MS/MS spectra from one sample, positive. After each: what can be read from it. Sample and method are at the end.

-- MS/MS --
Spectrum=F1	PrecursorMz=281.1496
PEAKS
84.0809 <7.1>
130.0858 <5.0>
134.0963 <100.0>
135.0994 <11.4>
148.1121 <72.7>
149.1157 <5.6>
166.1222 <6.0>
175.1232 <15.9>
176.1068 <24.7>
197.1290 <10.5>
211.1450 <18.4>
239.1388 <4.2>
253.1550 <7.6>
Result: C14H21N2O4+; most likely C14H20N2O4 as [M+H]+. No structure assigned. (p = 0.83). Elutes at 3.6 min.
Peak assignments: 84.0809 C5H10N+ loss of C9H11NO4; 130.0858 C6H12NO2+ loss of C8H9NO2; 134.0963 C9H12N+ loss of C5H9NO4; 148.1121 C10H14N+ loss of C4H7NO4; 166.1222 C10H16NO+ loss of C4H5NO3; 175.1232 C11H15N2+ loss of C3H6O4; 176.1068 C11H14NO+ loss of C3H7NO3; 197.1290 C10H17N2O2+ loss of C4H4O2; 211.1450 C11H19N2O2+ loss of C3H2O2; 239.1388 C12H19N2O3+ loss of C2H2O; 253.1550 C13H21N2O3+ loss of CO
Possible structures for C14H20N2O4 [M+H]+ (probability): CC(=O)NC(CCCCn1c(C)ccc1C=O)C(=O)O (in silico), p=0.17; something else, p=0.83

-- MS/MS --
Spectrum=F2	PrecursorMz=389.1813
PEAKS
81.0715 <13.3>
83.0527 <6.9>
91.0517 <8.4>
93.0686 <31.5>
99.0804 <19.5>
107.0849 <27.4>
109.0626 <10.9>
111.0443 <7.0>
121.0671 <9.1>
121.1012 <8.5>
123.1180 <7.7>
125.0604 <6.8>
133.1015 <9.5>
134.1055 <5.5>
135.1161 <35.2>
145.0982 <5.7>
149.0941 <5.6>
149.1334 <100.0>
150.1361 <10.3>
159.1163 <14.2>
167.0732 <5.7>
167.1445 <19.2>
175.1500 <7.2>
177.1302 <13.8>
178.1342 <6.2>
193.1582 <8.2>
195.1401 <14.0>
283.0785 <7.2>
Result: C18H29O9+; most likely C18H28O9 as [M+H]+. No structure assigned. A better scan would help confirm this. (p = 0.89). Elutes at 3.6 min.
Peak assignments: 99.0804 C6H11O+; 107.0849 C8H11+; 111.0443 C6H7O2+; 121.1012 C9H13+; 125.0604 C7H9O2+; 133.1015 C10H13+; 135.1161 C10H15+; 149.1334 C11H17+; 159.1163 C12H15+; 193.1582 C13H21O+ loss of C5H8O8

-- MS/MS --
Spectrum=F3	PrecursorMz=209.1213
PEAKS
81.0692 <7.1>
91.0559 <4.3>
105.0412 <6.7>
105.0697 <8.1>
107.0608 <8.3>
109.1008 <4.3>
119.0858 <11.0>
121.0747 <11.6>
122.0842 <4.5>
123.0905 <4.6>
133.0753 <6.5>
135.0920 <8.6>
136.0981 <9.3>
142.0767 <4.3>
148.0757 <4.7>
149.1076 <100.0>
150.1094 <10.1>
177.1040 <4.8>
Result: No confident match or formula. Elutes at 3.6 min.

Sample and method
Source: Homo sapiens
Mass spectrometer: maXis
Material: urine
Treatment: storage in freezer for 1 month
Dataset: Urine Storage Study 5.16.22
Tags: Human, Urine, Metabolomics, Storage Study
